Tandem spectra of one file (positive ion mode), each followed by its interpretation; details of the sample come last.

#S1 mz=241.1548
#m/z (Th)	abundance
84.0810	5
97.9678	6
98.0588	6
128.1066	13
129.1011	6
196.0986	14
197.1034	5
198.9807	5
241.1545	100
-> Tentative composition C12H21N2O3+. Retention time: 0.6 min.

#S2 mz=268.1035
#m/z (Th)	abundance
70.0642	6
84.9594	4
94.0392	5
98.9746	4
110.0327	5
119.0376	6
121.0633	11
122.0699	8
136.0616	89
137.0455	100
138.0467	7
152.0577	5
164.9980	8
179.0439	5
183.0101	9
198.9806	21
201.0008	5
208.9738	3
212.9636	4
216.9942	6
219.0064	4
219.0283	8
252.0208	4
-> Tentatively Adenosine, Nc1ncnc2c1ncn2C1OC(CO)C(O)C1O or a related isomer (C10H13N5O4, [M+H]+). Class: Purine nucleosides. A better scan would help confirm this. Confidence 0.51. Retention time: 0.6 min.
Candidates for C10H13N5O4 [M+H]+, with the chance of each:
  0.35 Adenosine, Nc1ncnc2c1ncn2C1OC(CO)C(O)C1O
  0.65 not listed
Assigned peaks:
  m/z 137.0455 C5H5N4O+
  m/z 136.0616 C5H6N5+
  m/z 121.0633 C6H7N3+•
  m/z 94.0392 C4H4N3+
  m/z 70.0642 C4H8N+

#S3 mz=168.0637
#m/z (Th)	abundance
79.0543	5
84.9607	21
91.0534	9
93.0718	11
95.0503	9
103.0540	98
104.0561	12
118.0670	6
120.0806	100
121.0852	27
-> Small ions: 120.0806 C8H10N+, 103.0540 C8H7+. Retention time: 1.0 min.

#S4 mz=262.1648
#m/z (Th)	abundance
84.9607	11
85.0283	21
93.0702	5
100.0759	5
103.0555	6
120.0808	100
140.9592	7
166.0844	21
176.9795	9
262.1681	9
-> Tentatively the lipid CAR 5:0;O (C12H23NO5, [M+H]+). A better scan would help confirm this. Confidence 0.58. Retention time: 1.1 min.
Assigned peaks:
  m/z 262.1681 precursor
  m/z 120.0808 C8H10N+
  m/z 100.0759 C5H10NO+
  m/z 93.0702 C7H9+
  m/z 85.0283 C4H5O2+

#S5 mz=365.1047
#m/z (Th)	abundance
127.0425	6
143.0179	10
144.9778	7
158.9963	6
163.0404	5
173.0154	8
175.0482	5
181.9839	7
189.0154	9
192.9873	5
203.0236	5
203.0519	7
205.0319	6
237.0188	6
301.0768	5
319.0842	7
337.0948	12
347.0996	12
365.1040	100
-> The ion is C12H22NaO11+. A better scan would help confirm this. Retention time: 0.3 min.

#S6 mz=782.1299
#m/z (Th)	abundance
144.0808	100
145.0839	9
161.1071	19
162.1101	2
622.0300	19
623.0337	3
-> Small ions: 161.1071 C10H13N2+, 144.0808 C10H10N+. Retention time: 2.9 min.

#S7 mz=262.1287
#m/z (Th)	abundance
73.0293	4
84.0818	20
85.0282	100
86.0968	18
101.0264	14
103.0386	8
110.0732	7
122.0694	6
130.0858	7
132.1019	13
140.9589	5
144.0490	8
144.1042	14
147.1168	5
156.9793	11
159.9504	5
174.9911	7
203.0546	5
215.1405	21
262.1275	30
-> Tentatively the lipid CAR 4:1;O2 (C11H19NO6, [M+H]+). A better scan would help confirm this. Confidence 0.67. Retention time: 0.5 min.
Assigned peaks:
  m/z 262.1275 precursor
  m/z 203.0546 C8H11O6+
  m/z 132.1019 C6H14NO2+
  m/z 130.0858 C6H12NO2+
  m/z 103.0386 C4H7O3+
  m/z 86.0968 C5H12N+
  m/z 85.0282 C4H5O2+
  m/z 73.0293 C3H5O2+

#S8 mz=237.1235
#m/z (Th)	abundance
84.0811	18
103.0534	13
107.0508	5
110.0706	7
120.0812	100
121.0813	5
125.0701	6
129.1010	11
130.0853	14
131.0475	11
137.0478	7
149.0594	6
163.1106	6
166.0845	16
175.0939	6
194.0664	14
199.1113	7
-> C12H17N2O3+; most likely C12H16N2O3 as [M+H]+. No structure assigned. Class: Carboxylic acids and derivatives. A better scan would help confirm this. Confidence 0.90. Retention time: 2.8 min.
Candidates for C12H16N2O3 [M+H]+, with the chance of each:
  0.15 Ala-phe, CC(N)C(=O)NC(Cc1ccccc1)C(=O)O
  0.85 not listed
Assigned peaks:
  m/z 149.0594 C9H9O2+
  m/z 130.0853 C6H12NO2+
  m/z 125.0701 C6H9N2O+
  m/z 120.0812 C8H10N+
  m/z 103.0534 C8H7+
  m/z 84.0811 C5H10N+

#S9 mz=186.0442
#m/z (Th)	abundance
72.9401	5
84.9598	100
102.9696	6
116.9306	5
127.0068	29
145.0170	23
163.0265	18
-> Reads as calcium adduct ion (CaC6H12NO3+). Confidence 0.84. Retention time: 2.4 min.

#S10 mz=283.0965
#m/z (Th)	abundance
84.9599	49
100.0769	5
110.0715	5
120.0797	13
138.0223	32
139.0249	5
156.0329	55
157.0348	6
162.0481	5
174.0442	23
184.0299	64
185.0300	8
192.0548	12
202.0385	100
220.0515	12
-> Reads as calcium adduct ion (CaC11H19N2O4+). Confidence 0.78. Retention time: 1.2 min.

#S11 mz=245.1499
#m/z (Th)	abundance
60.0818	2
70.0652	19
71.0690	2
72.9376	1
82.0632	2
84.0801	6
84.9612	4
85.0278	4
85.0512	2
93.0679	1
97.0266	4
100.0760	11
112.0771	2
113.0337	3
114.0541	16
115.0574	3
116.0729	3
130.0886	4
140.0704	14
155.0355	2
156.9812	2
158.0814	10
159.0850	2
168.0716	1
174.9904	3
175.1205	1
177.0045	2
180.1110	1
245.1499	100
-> The ion is C11H21N2O4+. A better scan would help confirm this. Confidence 0.97. Retention time: 0.4 min.
Assigned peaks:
  m/z 245.1499 precursor
  m/z 158.0814 C7H12NO3+
  m/z 140.0704 C7H10NO2+
  m/z 114.0541 C5H8NO2+
  m/z 113.0337 C4H5N2O2+
  m/z 100.0760 C5H10NO+
  m/z 85.0278 C4H5O2+
  m/z 84.0801 C5H10N+
  m/z 70.0652 C4H8N+
  m/z 60.0818 C3H10N+

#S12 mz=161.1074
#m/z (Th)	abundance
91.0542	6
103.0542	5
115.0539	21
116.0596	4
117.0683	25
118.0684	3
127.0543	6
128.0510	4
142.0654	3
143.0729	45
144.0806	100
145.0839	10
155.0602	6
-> Likely Tryptamine, NCCc1c[nH]c2ccccc12 (C10H12N2, [M+H]+). Class: Indoles and derivatives. Confidence 0.83. Retention time: 2.9 min.
Candidates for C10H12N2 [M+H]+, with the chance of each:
  0.83 Tryptamine, NCCc1c[nH]c2ccccc12
  0.17 not listed
Assigned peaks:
  m/z 144.0806 C10H10N+
  m/z 143.0729 C10H9N+•
  m/z 115.0539 C9H7+
  m/z 103.0542 C8H7+
  m/z 91.0542 C7H7+

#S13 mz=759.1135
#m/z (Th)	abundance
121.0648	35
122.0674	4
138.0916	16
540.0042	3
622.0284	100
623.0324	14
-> Small ions: 138.0916 C8H12NO+, 121.0648 C8H9O+. Retention time: 0.5 min.

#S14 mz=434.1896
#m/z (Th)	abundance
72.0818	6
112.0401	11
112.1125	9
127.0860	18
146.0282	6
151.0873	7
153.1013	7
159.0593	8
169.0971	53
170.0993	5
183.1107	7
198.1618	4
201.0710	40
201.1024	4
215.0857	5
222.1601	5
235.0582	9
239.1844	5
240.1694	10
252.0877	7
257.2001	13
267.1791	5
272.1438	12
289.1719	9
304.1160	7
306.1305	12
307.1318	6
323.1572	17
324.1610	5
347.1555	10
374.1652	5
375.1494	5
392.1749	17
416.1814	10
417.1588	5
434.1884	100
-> C17H32N5O4S2+; most likely C17H31N5O4S2 as [M+H]+. No structure assigned. Class: Carboxylic acids and derivatives. Confidence 0.85. Retention time: 1.7 min.
Assigned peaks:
  m/z 434.1884 precursor
  m/z 323.1572 C12H27N4O2S2+
  m/z 306.1305 C12H24N3O2S2+
  m/z 252.0877 C13H18NS2+
  m/z 222.1601 C12H20N3O+
  m/z 201.1024 C12H13N2O+
  m/z 183.1107 C7H13N5O+•
  m/z 169.0971 C8H13N2O2+
  m/z 159.0593 C6H11N2OS+
  m/z 151.0873 C8H11N2O+
  m/z 127.0860 C6H11N2O+
  m/z 112.1125 C7H14N+
  m/z 112.0401 C5H6NO2+

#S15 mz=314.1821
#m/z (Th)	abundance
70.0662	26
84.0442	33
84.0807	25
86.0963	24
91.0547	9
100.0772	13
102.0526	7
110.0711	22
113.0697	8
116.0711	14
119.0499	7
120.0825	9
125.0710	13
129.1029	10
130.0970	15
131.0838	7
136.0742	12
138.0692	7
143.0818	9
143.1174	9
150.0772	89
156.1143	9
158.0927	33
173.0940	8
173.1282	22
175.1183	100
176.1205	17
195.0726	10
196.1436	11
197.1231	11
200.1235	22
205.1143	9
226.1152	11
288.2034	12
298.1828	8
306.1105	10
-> Tentative composition C13H24N5O4+. This spectrum alone may not be enough to confirm it. Confidence 0.55. Retention time: 2.9 min.
Assigned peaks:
  m/z 196.1436 C10H18N3O+
  m/z 175.1183 C6H15N4O2+
  m/z 173.1282 C8H17N2O2+
  m/z 158.0927 C6H12N3O2+
  m/z 150.0772 C6H8N5+
  m/z 143.1174 C7H15N2O+
  m/z 143.0818 C6H11N2O2+
  m/z 136.0742 C6H8N4+•
  m/z 130.0970 C5H12N3O+
  m/z 129.1029 C6H13N2O+
  m/z 125.0710 C6H9N2O+
  m/z 119.0499 C8H7O+
  m/z 116.0711 C5H10NO2+
  m/z 110.0711 C5H8N3+
  m/z 91.0547 C7H7+
  m/z 86.0963 C5H12N+
  m/z 84.0807 C5H10N+
  m/z 84.0442 C4H6NO+

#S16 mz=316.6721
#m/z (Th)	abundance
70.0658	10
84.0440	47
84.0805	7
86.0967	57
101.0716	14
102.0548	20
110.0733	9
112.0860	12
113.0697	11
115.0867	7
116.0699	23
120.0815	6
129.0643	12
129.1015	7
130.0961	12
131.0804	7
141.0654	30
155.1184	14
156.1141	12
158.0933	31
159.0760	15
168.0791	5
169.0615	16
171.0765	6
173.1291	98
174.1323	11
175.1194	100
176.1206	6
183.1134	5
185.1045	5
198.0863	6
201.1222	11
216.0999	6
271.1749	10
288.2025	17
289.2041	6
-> Small ions: 115.0867 C5H11N2O+, 102.0548 C4H8NO2+, 86.0967 C5H12N+, 84.0805 C5H10N+, 84.0440 C4H6NO+, 70.0658 C4H8N+. Retention time: 2.8 min.

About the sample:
Species: Acinonyx jubatus
MS platform: maXis
Sample: material: feces; health: unhealthy; method: C18 positive ESI maXis; treatment: original diet (Special Beef)
Project: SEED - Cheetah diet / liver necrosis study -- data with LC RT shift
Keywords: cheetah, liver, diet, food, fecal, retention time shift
